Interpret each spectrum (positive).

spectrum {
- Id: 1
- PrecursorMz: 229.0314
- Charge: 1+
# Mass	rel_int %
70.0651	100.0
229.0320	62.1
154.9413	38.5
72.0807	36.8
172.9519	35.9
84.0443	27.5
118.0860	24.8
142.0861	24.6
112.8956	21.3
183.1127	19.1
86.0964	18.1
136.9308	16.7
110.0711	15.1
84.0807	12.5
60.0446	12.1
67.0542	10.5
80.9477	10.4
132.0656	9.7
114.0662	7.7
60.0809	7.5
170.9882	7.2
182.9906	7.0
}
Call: No annotation. Retention 0.3 min.

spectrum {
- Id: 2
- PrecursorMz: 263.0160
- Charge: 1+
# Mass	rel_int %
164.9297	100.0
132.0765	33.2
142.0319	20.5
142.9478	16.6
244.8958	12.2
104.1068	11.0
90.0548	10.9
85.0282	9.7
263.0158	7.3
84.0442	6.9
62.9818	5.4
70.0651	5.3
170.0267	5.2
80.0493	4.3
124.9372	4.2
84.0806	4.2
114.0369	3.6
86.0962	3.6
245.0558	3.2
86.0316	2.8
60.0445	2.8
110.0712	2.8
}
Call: Fragments with one fitting formula: 85.0282 C4H5O2+, 84.0442 C4H6NO+. Retention 0.3 min.

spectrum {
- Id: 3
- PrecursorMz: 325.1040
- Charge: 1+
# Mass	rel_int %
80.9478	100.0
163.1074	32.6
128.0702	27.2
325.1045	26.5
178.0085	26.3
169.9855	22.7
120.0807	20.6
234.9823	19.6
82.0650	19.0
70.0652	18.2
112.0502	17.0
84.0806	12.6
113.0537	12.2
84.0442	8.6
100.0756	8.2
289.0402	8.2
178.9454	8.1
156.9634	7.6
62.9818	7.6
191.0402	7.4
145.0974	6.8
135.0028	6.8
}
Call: Fragments with one fitting formula: 145.0974 C6H13N2O2+, 128.0702 C6H10NO2+, 120.0807 C8H10N+, 112.0502 C4H6N3O+, 100.0756 C5H10NO+, 84.0806 C5H10N+, 84.0442 C4H6NO+, 82.0650 C5H8N+, 70.0652 C4H8N+. Often a marker: 120.0807 (phenylalanine immonium), 70.0652 (proline immonium); isomers are possible. Retention 0.3 min.

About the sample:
Source: Mus musculus
Mass spectrometer: Q Exactive
Material: stomach tissue
Health: uninfected
Method: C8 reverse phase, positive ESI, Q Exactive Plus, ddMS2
Time: 12 days
Stomach position: right
Data set: Mice GIMap Stomach Positive
Accession: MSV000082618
